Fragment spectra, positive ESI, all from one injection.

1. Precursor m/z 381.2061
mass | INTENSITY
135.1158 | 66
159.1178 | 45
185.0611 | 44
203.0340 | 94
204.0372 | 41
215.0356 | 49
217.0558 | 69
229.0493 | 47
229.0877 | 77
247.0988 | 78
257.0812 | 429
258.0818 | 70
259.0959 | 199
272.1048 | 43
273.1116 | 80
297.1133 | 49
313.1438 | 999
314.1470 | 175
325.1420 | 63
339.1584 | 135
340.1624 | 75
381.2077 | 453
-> Likely formula C24H28O4 ([M+H]+, ion C24H29O4+). Class: Coumarins and derivatives. Confidence 0.82. RT 8.7 min.
Assigned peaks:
- 135.1158 C10H15+
- 159.1178 C12H15+
- 185.0611 C12H9O2+ (loss of C12H20O2)
- 203.0340 C11H7O4+ (loss of C13H22)
- 215.0356 C12H7O4+ (loss of C12H22)
- 229.0493 C13H9O4+ (loss of C11H20)
- 229.0877 C14H13O3+ (loss of C10H16O)
- 257.0812 C15H13O4+ (loss of C9H16)
- 259.0959 C15H15O4+ (loss of C9H14)
- 273.1116 C16H17O4+ (loss of C8H12)
- 297.1133 C18H17O4+ (loss of C6H12)
- 313.1438 C19H21O4+ (loss of C5H8)
- 325.1420 C20H21O4+ (loss of C4H8)
- 339.1584 C21H23O4+ (loss of C3H6)
- 381.2077 precursor
Candidates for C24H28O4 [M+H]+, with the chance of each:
- Ponfolin, C=CC(C)(C)Oc1c2c(c(C(C)(C)C=C)c3oc(=O)ccc13)OC(C)(C)C=C2: 0.48
- Clausarin, C=CC(C)(C)c1cc2c(O)c3c(c(C(C)(C)C=C)c2oc1=O)OC(C)(C)C=C3: 0.06
- something else: 0.46

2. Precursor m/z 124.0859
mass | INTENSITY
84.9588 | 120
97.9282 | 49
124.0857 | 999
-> Best ion formula, uncertain: C6H10N3+. A better scan would help confirm this. RT 8.6 min.

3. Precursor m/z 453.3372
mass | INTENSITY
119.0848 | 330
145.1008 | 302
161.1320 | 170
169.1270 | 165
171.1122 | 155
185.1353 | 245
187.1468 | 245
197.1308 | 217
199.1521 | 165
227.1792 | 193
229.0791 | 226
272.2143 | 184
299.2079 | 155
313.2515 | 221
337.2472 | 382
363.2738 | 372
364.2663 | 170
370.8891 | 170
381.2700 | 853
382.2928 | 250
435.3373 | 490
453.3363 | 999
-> The ion is C30H45O3+. A better scan would help confirm this. Some main peaks are unassigned, so the spectrum may be mixed. RT 8.7 min.

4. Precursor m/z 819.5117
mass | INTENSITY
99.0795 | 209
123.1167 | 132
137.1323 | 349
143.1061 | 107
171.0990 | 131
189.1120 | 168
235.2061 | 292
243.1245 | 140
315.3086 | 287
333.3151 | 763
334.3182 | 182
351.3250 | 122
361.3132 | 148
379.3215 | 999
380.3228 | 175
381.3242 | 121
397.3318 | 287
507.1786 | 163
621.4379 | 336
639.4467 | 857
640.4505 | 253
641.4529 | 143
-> Neutral losses: C6H12O6 to 639.4467. Fragments with one fitting formula: 137.1323 C10H17+, 123.1167 C9H15+. Formula: undetermined. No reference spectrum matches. RT 8.4 min.

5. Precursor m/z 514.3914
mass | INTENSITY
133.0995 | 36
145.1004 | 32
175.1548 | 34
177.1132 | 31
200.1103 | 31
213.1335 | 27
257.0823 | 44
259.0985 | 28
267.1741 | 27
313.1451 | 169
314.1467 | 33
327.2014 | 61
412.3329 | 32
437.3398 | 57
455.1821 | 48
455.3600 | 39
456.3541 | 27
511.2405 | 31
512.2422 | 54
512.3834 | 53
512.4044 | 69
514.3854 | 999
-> Best ion formula, uncertain: C32H52NO4+. A better scan would help confirm this. RT 8.2 min.

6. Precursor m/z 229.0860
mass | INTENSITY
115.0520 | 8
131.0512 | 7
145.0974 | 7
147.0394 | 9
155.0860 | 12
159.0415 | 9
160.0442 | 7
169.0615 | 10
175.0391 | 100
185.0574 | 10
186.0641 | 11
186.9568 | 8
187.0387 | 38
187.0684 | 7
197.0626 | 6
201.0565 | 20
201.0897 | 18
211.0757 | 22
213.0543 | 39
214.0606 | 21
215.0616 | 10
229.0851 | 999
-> Likely formula C14H12O3 ([M+H]+, ion C14H13O3+). Class: Coumarins and derivatives. A better scan would help confirm this. Confidence 0.80. RT 8.2 min.
Assigned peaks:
- 155.0860 C12H11+ (loss of C2H2O3)
- 175.0391 C10H7O3+ (loss of C4H6)
- 187.0387 C11H7O3+ (loss of C3H6)
- 201.0897 C13H13O2+ (loss of CO)
- 211.0757 C14H11O2+ (loss of H2O)
- 213.0543 C13H9O3+ (loss of CH4)
- 229.0851 precursor
Candidates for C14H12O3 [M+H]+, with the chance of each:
- Seselin, CC1(C)C=Cc2c(ccc3ccc(=O)oc23)O1: 0.08
- angenomalin, C=C(C)C1Cc2c(ccc3ccc(=O)oc23)O1: 0.07
- something else: 0.85

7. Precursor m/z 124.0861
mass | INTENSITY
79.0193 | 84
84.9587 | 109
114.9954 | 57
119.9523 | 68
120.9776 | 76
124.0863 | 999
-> Best ion formula, uncertain: C6H10N3+. A better scan would help confirm this. RT 8.2 min.

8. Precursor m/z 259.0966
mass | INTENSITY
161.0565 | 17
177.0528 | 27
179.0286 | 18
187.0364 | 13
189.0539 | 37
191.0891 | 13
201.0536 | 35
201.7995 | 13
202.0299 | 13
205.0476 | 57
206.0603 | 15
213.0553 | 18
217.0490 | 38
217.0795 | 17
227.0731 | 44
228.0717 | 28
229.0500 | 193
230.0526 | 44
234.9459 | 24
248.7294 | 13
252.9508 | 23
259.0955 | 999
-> The ion is C15H15O4+. A better scan would help confirm this. Confidence 0.98. RT 8.2 min.
Assigned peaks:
- 189.0539 C11H9O3+ (loss of C4H6O)
- 201.0536 C12H9O3+ (loss of C3H6O)
- 205.0476 C11H9O4+ (loss of C4H6)
- 213.0553 C13H9O3+ (loss of C2H6O)
- 217.0490 C12H9O4+ (loss of C3H6)
- 229.0500 C13H9O4+ (loss of C2H6)
- 259.0955 precursor
Candidates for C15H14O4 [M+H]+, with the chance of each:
- Xanthoxyletin, COc1c2c(cc3oc(=O)ccc13)OC(C)(C)C=C2: 0.23
- Luvangetin, COc1c2c(cc3ccc(=O)oc13)C=CC(C)(C)O2: 0.03
- Alloxanthoxyletin, COc1cc2oc(=O)ccc2c2c1C=CC(C)(C)O2: 0.03
- something else: 0.71

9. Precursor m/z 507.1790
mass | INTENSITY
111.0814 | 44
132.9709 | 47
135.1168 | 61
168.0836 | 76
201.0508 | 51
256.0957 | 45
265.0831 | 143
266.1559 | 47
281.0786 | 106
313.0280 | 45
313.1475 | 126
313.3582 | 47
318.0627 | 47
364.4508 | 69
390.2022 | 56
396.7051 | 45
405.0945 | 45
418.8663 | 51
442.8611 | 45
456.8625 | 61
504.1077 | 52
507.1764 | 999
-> Best ion formula, uncertain: C30H28NaO6+. A better scan would help confirm this. RT 8.5 min.

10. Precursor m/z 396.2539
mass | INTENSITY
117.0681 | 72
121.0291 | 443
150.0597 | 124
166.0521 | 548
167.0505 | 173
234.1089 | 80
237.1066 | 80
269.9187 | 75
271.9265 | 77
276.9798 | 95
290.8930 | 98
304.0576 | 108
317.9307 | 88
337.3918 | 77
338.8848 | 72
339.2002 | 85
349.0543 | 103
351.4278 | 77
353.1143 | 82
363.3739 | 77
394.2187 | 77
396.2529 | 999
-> Best ion formula, uncertain: C25H34NO3+. A better scan would help confirm this. RT 8.4 min.

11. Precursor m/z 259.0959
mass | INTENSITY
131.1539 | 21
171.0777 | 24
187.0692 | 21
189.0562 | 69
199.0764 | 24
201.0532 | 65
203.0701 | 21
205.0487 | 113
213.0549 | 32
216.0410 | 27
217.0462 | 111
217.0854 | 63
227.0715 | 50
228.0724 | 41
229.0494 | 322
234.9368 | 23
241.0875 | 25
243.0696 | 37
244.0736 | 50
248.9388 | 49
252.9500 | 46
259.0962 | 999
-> Likely formula C15H14O4 ([M+H]+, ion C15H15O4+). Confidence 0.86. RT 8.2 min.
Assigned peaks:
- 199.0764 C13H11O2+ (loss of C2H4O2)
- 201.0532 C12H9O3+ (loss of C3H6O)
- 203.0701 C12H11O3+ (loss of C3H4O)
- 205.0487 C11H9O4+ (loss of C4H6)
- 213.0549 C13H9O3+ (loss of C2H6O)
- 217.0854 C13H13O3+ (loss of C2H2O)
- 227.0715 C14H11O3+ (loss of CH4O)
- 229.0494 C13H9O4+ (loss of C2H6)
- 241.0875 C15H13O3+ (loss of H2O)
- 259.0962 precursor
Candidates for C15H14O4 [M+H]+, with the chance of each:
- Xanthoxyletin, COc1c2c(cc3oc(=O)ccc13)OC(C)(C)C=C2: 0.24
- 5-Methoxyseselin, COc1cc2c(c3oc(=O)ccc13)C=CC(C)(C)O2: 0.07
- something else: 0.69

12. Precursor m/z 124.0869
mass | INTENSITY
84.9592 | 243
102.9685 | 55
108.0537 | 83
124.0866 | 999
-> Best ion formula, uncertain: C6H10N3+. A better scan would help confirm this. RT 8.3 min.

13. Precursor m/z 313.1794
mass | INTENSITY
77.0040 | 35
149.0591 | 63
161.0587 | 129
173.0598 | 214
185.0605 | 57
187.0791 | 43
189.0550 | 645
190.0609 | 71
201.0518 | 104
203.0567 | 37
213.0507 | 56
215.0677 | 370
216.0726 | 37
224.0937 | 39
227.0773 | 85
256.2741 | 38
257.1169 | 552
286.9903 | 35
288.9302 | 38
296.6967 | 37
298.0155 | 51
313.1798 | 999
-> The ion is C20H25O3+. A better scan would help confirm this. Confidence 0.92. RT 8.5 min.
Assigned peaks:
- 149.0591 C9H9O2+ (loss of C11H16O)
- 161.0587 C10H9O2+ (loss of C10H16O)
- 173.0598 C11H9O2+ (loss of C9H16O)
- 185.0605 C12H9O2+ (loss of C8H16O)
- 189.0550 C11H9O3+ (loss of C9H16)
- 257.1169 C16H17O3+ (loss of C4H8)
- 313.1798 precursor

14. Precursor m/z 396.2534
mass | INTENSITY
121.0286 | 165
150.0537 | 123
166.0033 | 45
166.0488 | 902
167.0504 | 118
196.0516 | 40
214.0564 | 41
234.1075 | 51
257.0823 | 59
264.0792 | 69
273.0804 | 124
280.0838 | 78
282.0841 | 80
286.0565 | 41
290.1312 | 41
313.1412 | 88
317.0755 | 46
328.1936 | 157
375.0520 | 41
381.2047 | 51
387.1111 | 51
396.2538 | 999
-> Best ion formula, uncertain: C25H34NO3+. A better scan would help confirm this. Confidence 0.88. RT 8.4 min.
Assigned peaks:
- 121.0286 C7H5O2+
- 150.0537 C8H8NO2+
- 166.0488 C8H8NO3+
- 396.2538 precursor

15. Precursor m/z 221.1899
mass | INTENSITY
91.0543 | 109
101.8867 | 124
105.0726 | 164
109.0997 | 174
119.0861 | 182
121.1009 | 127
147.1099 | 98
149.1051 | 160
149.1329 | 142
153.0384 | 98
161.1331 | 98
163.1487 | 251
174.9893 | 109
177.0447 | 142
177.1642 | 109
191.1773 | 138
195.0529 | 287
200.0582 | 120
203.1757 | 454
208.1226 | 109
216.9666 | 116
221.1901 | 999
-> The ion is C15H25O+. RT 8.3 min.

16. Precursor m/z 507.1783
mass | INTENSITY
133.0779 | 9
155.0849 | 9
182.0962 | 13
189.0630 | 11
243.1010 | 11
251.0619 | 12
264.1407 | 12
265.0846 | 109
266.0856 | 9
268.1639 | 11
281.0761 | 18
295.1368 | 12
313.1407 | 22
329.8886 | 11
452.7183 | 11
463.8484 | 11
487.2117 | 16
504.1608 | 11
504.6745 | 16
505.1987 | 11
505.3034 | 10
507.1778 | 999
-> Best ion formula, uncertain: C30H28NaO6+. A better scan would help confirm this. Confidence 0.83. RT 8.4 min.
Assigned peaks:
- 155.0849 C12H11+
- 281.0761 C15H14NaO4+
- 507.1778 precursor

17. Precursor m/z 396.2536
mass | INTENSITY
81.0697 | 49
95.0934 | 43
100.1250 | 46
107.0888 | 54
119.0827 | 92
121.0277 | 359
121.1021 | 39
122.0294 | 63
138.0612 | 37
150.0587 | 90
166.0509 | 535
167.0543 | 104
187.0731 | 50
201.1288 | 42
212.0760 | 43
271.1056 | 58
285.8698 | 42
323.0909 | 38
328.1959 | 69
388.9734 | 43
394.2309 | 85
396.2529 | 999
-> Likely formula C25H33NO3 ([M+H]+, ion C25H34NO3+). A better scan would help confirm this. Confidence 0.76. RT 8.3 min.
Assigned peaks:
- 81.0697 C6H9+
- 121.0277 C7H5O2+
- 121.1021 C9H13+
- 166.0509 C8H8NO3+
- 201.1288 C14H17O+ (loss of C11H17NO2)
- 396.2529 precursor

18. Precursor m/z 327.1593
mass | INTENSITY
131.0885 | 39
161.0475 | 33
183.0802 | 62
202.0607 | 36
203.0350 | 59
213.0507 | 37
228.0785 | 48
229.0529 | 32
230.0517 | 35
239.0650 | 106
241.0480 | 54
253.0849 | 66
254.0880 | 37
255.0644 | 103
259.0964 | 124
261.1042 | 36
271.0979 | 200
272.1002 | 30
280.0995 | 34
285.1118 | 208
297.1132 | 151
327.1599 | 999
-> Likely formula C20H22O4 ([M+H]+, ion C20H23O4+). Confidence 0.85. RT 8.6 min.
Assigned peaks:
- 183.0802 C13H11O+ (loss of C7H12O3)
- 203.0350 C11H7O4+ (loss of C9H16)
- 241.0480 C14H9O4+ (loss of C6H14)
- 253.0849 C16H13O3+ (loss of C4H10O)
- 255.0644 C15H11O4+ (loss of C5H12)
- 259.0964 C15H15O4+ (loss of C5H8)
- 271.0979 C16H15O4+ (loss of C4H8)
- 285.1118 C17H17O4+ (loss of C3H6)
- 297.1132 C18H17O4+ (loss of C2H6)
- 327.1599 precursor
Candidates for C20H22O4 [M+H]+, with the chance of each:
- Dentatin, C=CC(C)(C)c1c2c(c(OC)c3ccc(=O)oc13)C=CC(C)(C)O2: 0.46
- C=CC(C)(C)c1c(OC)c2c(c3ccc(=O)oc13)OC(C)(C)C=C2: 0.05
- C=CCc1cc(OC)c(O)c(-c2cc(CC=C)c(O)c(OC)c2)c1: 0.05
- something else: 0.44

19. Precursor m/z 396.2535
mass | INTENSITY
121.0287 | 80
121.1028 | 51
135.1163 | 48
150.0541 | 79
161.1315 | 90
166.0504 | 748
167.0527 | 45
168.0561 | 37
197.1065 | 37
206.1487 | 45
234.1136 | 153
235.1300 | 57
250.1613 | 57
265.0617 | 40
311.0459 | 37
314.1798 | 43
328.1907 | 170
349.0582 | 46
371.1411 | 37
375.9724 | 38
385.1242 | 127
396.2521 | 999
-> Best ion formula, uncertain: C25H34NO3+. A better scan would help confirm this. Confidence 0.88. RT 8.4 min.
Assigned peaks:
- 121.0287 C7H5O2+
- 135.1163 C10H15+
- 150.0541 C8H8NO2+
- 161.1315 C12H17+
- 166.0504 C8H8NO3+
- 234.1136 C13H16NO3+ (loss of C12H18)
- 328.1907 C20H26NO3+ (loss of C5H8)
- 396.2521 precursor

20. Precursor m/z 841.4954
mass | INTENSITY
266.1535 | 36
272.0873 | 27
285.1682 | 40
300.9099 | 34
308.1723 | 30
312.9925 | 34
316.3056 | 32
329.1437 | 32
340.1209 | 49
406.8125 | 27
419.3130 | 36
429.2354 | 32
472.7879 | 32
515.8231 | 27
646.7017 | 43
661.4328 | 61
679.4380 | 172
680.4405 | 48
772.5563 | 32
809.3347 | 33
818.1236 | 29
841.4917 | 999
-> Neutral losses: C6H10O5 to 679.4380, C6H12O6 to 661.4328. Formula: undetermined. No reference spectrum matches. RT 8.4 min.

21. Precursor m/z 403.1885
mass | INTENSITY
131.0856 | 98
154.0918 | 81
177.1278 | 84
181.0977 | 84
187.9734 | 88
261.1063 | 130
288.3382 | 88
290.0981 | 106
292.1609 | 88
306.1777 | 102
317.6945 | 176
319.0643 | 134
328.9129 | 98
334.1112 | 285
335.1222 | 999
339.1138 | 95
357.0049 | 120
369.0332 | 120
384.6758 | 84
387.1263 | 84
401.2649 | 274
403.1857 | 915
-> Best ion formula, uncertain: C24H28NaO4+. Another ion of the same compound would help confirm this. RT 8.7 min.

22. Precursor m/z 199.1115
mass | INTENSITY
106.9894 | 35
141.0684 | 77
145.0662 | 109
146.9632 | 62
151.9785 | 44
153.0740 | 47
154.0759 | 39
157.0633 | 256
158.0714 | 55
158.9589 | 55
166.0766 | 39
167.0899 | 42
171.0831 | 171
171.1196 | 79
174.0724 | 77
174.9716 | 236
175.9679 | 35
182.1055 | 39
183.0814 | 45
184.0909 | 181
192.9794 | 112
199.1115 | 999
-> Best ion formula, uncertain: C14H15O+. RT 8.7 min.

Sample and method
Sample origin: Citrus sinensis
MS platform: maXis 4G
Preparation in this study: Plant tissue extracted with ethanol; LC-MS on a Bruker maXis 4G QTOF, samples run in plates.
Hlb disease rating: 4
Genotype: rootstock: Swingle
Strain: Valencia
Material: Roots
Health: Sick
Study: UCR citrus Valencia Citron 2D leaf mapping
Tags: citrus, HLB, greening, leaf, orange, citron
MassIVE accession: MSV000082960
